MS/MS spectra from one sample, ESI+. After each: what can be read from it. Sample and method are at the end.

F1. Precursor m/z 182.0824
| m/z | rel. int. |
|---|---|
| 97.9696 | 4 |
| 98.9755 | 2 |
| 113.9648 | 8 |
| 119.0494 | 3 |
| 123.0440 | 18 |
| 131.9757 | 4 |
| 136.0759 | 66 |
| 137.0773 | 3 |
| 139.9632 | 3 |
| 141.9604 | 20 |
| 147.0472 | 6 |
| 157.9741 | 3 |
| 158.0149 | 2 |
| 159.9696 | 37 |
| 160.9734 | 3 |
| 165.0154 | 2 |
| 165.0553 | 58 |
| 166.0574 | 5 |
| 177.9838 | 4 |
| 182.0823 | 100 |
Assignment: Neutral losses: NH3 to 165.0553, CH2O2 to 136.0759. Observed at 0.5 min.

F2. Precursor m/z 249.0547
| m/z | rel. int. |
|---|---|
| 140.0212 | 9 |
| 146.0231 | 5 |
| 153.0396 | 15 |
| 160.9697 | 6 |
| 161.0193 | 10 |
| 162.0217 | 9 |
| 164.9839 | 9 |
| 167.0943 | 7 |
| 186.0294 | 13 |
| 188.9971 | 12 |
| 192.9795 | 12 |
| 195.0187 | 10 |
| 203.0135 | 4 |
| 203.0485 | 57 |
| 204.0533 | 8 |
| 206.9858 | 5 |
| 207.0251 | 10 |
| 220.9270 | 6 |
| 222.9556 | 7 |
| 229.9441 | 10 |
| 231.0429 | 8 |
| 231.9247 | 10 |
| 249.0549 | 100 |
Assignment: Neutral losses: H2O to 231.0429, CH2O2 to 203.0485. Observed at 0.6 min.

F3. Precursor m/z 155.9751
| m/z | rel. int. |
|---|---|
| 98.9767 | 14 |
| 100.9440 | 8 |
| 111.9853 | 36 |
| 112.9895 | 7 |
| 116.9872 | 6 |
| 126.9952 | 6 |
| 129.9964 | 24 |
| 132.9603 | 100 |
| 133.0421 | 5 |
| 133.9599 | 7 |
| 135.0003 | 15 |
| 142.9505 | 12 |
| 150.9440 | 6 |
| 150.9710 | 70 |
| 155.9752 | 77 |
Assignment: Reads as inorganic or metal-containing ion. Observed at 0.6 min.

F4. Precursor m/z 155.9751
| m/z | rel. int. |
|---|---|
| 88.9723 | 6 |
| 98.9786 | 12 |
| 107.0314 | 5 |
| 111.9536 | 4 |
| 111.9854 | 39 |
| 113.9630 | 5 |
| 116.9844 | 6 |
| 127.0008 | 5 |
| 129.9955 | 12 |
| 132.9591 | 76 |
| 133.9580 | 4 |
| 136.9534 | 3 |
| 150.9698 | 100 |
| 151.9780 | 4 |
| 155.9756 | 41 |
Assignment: Reads as inorganic or metal-containing ion. Observed at 0.6 min.

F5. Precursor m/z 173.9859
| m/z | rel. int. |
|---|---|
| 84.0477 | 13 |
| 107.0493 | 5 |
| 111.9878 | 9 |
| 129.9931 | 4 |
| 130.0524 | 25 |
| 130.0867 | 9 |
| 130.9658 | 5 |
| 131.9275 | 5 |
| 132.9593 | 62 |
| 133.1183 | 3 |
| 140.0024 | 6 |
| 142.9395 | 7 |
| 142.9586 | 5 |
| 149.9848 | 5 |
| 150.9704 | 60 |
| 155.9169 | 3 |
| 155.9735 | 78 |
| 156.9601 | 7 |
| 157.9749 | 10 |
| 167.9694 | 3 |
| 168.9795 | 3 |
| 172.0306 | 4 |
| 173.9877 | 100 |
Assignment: Reads as inorganic or metal-containing ion. Observed at 0.6 min.

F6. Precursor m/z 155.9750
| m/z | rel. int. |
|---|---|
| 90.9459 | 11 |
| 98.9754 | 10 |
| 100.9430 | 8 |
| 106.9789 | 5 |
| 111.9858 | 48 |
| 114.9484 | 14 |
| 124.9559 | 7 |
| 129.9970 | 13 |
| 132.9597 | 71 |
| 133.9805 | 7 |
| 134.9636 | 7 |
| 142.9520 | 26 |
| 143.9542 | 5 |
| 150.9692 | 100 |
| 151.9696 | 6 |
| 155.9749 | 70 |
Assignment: Reads as inorganic or metal-containing ion. Observed at 0.6 min.

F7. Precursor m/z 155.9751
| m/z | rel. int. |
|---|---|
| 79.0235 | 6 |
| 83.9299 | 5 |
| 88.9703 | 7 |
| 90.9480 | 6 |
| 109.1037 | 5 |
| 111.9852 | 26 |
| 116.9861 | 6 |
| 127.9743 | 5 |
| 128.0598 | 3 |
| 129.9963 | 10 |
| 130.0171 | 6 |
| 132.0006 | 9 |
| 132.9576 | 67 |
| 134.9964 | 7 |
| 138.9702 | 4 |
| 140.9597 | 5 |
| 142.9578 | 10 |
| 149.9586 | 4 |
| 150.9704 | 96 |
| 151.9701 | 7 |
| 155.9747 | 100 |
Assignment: Reads as inorganic or metal-containing ion. Observed at 0.6 min.

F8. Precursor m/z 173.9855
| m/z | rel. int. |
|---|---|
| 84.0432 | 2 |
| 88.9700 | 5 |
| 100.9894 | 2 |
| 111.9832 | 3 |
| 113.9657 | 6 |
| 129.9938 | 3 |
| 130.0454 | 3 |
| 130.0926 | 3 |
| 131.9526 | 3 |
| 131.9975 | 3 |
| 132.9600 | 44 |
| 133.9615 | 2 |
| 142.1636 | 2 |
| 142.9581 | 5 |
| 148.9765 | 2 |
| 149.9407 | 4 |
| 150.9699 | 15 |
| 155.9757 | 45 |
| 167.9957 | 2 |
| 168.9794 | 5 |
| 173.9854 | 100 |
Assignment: Reads as inorganic or metal-containing ion. Observed at 0.6 min.

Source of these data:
Instrument: maXis
This injection: run type: pooled QC
Project: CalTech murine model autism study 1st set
